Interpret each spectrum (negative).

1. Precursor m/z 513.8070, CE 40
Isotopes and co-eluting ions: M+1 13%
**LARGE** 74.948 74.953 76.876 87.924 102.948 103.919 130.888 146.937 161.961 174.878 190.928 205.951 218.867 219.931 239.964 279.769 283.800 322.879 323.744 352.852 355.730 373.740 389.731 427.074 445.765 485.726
Likely inorganic or metal-containing ion. (p = 0.80). RT = 0.2 min

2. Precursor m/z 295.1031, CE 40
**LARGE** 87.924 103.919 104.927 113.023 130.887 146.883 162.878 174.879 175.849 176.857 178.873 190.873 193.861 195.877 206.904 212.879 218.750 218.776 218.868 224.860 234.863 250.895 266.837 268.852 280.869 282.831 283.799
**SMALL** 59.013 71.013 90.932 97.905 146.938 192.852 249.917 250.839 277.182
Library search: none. No formula scored well. The spectrum may be mixed. RT = 0.2 min

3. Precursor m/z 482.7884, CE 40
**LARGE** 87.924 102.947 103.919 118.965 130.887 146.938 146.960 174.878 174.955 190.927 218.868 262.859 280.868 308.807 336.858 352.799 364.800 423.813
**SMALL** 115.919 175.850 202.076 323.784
Likely inorganic or metal-containing ion. (p = 0.80) The spectrum may be mixed. RT = 0.2 min

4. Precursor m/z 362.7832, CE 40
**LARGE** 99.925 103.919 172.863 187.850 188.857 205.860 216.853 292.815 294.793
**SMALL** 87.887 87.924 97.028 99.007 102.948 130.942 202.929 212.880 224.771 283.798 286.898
Likely inorganic or metal-containing ion. (p = 0.80) The spectrum may be mixed. RT = 0.2 min

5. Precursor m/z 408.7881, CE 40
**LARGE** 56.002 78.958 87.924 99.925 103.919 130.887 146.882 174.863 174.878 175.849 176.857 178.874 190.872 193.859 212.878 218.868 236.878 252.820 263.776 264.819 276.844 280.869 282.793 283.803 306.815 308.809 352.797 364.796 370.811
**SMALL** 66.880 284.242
Likely inorganic or metal-containing ion. (p = 0.80) The spectrum may be mixed. RT = 0.2 min

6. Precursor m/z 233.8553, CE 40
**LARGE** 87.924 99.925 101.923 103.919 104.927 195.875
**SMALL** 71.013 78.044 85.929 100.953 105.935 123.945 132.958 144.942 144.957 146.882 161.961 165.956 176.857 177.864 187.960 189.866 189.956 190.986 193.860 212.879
Likely inorganic or metal-containing ion. (p = 0.80) The spectrum may be mixed. RT = 0.2 min

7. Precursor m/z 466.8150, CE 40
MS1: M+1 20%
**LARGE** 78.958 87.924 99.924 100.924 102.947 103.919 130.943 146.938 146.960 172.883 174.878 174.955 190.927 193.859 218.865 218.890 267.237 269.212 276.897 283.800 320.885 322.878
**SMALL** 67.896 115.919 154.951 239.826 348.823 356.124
Likely inorganic or metal-containing ion. (p = 0.80). RT = 0.2 min

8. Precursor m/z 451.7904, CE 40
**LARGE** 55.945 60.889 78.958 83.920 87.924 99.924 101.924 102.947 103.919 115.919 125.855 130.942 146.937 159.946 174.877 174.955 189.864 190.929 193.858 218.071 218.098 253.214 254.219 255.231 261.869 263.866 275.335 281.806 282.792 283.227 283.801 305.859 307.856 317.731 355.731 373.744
Likely inorganic or metal-containing ion. (p = 0.80) The spectrum may be mixed. RT = 0.2 min

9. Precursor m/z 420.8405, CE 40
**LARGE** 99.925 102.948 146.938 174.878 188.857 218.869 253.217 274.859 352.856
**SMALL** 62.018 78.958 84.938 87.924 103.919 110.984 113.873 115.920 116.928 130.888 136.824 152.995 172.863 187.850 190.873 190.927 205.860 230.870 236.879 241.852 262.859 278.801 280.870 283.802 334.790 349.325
Likely inorganic or metal-containing ion. (p = 0.80) The spectrum may be mixed. RT = 0.2 min

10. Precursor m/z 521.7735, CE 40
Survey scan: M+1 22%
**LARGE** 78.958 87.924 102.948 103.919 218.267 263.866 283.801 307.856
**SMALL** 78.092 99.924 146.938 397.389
Likely inorganic or metal-containing ion. (p = 0.65). RT = 0.2 min

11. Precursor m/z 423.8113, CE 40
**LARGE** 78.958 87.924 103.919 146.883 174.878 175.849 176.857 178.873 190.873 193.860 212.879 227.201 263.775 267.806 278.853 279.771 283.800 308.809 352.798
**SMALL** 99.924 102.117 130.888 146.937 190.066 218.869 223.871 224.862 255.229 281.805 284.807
Likely inorganic or metal-containing ion. (p = 0.80) The spectrum may be mixed. RT = 0.2 min

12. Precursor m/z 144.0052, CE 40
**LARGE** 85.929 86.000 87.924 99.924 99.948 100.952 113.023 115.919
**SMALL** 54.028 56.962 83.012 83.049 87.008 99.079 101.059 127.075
Likely inorganic or metal-containing ion. A better scan would help confirm this. (p = 0.74) The spectrum may be mixed. RT = 0.2 min

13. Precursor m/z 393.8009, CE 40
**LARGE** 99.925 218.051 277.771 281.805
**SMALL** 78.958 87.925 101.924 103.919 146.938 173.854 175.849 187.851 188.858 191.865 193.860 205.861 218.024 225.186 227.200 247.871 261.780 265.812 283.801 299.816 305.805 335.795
Likely inorganic or metal-containing ion. (p = 0.80) The spectrum may be mixed. RT = 0.2 min

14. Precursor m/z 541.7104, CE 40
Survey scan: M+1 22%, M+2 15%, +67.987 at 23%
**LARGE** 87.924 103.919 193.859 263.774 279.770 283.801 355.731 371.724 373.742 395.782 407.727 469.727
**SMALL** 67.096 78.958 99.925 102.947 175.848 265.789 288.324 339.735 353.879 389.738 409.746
Likely inorganic or metal-containing ion. (p = 0.80). RT = 0.2 min

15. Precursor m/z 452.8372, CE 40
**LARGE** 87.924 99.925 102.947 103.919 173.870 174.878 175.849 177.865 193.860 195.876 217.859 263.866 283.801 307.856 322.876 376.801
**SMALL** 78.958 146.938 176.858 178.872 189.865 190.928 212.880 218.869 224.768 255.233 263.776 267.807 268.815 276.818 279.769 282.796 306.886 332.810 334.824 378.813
Likely inorganic or metal-containing ion. (p = 0.80) The spectrum may be mixed. RT = 0.2 min

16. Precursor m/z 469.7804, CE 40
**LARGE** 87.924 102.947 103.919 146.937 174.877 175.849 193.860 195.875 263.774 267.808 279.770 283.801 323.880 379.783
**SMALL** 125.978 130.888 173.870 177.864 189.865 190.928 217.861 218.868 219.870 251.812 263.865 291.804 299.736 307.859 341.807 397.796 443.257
Likely inorganic or metal-containing ion. (p = 0.65). RT = 0.2 min

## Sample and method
Organism: Edwardsiella tarda
Instrument: Agilent 6470A
Sample metadata: treatment: control (no arginine); time: 5 h; strain: ATCC 15947; medium: M9 minimal medium; material: Bacterial cells; chromatography: Normal phase; Agilent ZORBAX Eclipse Plus C18 (100 x 2.1 mm, 3.5 µm)
Data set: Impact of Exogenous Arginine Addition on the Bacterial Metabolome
